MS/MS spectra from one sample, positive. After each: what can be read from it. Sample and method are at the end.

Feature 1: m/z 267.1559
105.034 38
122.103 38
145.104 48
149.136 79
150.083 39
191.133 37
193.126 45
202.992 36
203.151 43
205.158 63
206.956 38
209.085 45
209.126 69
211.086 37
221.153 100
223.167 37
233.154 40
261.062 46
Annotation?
Mass differences fit CO2 to 223.167. No confident formula. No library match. Eluted at 2.2 min.

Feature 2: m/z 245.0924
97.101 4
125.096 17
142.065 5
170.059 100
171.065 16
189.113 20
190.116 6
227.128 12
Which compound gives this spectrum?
Likely formula C13H12N2O3 ([M+H]+, ion C13H13N2O3+). Eluted at 2.8 min.
Possible structures for C13H12N2O3 [M+H]+ (probability): Indolyl-3-acryloylglycine, O=C(O)CNC(=O)C=Cc1c[nH]c2ccccc12, p=20%; something else, p=80%
Assigned peaks: 142.065 = C10H8N+ loss of C3H5NO3; 170.059 = C11H8NO+ loss of C2H5NO2

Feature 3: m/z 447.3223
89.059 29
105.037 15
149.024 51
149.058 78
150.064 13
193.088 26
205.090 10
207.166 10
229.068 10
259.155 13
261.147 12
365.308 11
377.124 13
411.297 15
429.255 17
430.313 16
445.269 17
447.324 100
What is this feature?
By mass alone: 89.059 C4H9O2+. No confident formula. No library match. Eluted at 4.5 min.

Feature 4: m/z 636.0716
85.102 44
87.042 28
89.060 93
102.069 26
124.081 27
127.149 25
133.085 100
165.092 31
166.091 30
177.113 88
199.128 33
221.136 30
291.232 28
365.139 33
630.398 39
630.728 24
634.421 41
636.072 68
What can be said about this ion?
By mass alone: 89.060 C4H9O2+, 85.102 C6H13+. No confident formula. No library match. Eluted at 6.0 min.

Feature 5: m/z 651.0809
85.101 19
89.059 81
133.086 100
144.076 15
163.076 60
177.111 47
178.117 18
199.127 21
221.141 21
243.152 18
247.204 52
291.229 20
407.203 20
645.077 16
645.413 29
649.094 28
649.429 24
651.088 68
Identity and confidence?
By mass alone: 144.076 C5H10N3O2+, 133.086 C6H13O3+, 89.059 C4H9O2+, 85.101 C6H13+. No confident formula. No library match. Eluted at 6.0 min.

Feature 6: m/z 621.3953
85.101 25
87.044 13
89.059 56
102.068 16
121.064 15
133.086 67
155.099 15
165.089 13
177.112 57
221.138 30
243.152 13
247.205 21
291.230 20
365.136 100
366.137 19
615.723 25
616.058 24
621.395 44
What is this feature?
By mass alone: 89.059 C4H9O2+, 87.044 C4H7O2+, 85.101 C6H13+. No confident formula. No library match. Eluted at 6.1 min.

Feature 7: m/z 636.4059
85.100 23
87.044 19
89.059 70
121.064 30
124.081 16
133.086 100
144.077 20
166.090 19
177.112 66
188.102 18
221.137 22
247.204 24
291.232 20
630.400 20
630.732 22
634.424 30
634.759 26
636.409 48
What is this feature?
By mass alone: 133.086 C6H13O3+, 89.059 C4H9O2+, 87.044 C4H7O2+, 85.100 C6H13+. No confident formula. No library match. Eluted at 6.1 min.

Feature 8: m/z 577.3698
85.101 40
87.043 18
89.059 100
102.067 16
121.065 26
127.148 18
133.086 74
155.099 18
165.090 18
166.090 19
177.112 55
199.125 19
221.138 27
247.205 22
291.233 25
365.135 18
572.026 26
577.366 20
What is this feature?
By mass alone: 133.086 C6H13O3+, 127.148 C9H19+, 121.065 C8H9O+, 89.059 C4H9O2+, 85.101 C6H13+. No confident formula. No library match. Eluted at 6.1 min.

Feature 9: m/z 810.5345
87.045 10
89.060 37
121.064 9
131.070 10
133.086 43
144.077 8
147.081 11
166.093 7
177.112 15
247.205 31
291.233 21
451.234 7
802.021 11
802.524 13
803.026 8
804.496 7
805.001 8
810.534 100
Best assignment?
By mass alone: 131.070 C6H11O3+, 89.060 C4H9O2+, 87.045 C4H7O2+. No confident formula. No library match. Eluted at 6.1 min.

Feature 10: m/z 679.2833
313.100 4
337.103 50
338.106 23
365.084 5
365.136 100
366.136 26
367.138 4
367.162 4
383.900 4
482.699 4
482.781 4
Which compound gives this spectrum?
Candidate ion formulas, none certain: C34H44N2NaO11+ (65% of fragment height). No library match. Eluted at 12.7 min.

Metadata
Organism or sample type: Homo sapiens
MS platform: maXis
Material: feces
Data set: Danone fermentation study
